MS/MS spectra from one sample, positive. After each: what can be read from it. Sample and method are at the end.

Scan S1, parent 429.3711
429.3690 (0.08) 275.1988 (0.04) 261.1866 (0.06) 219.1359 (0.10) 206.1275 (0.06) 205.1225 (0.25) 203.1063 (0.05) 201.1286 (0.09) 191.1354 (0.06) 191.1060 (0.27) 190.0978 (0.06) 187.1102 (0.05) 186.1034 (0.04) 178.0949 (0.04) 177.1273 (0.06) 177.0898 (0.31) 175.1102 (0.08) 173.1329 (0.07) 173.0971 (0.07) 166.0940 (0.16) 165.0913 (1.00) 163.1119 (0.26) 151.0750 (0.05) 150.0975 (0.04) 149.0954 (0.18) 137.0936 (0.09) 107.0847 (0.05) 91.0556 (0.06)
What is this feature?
The ion is C29H49O2+. A better scan would help confirm this. Retention 7.7 min.

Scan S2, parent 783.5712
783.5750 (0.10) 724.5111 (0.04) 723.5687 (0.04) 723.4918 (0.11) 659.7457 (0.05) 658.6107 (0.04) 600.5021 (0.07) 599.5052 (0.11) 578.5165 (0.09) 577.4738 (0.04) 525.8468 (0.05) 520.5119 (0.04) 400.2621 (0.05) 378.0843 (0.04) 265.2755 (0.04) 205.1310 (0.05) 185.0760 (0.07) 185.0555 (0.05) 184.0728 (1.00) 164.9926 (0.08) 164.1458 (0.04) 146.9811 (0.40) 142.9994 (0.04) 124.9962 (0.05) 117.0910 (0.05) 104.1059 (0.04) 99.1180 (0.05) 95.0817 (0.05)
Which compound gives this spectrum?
Likely the lipid PC O-36:5;O (C44H80NO8P, [M+H]+). The selected precursor is its M+1 isotope peak. Retention 7.9 min.

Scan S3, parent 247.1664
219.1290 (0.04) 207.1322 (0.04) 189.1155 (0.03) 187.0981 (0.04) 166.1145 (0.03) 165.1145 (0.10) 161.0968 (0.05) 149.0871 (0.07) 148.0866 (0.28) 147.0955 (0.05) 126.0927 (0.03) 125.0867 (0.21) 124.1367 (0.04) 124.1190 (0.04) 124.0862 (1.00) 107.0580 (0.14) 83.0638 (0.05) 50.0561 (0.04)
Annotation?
Ion formula probably C12H19N6+. The call may need more than this one scan. Retention 8.0 min.
Fragment ions: 148.0866 C8H10N3+ (loss of C4H9N3); 124.0862 C6H10N3+

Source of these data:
Species: Mus musculus
Instrument: impact
Genotype: ApoE knockout
Material: feces
Study: ApoE-Knockout Mice Hypoxia Antibiotics
Tags: Fecal, Mouse, Hypoxia
MassIVE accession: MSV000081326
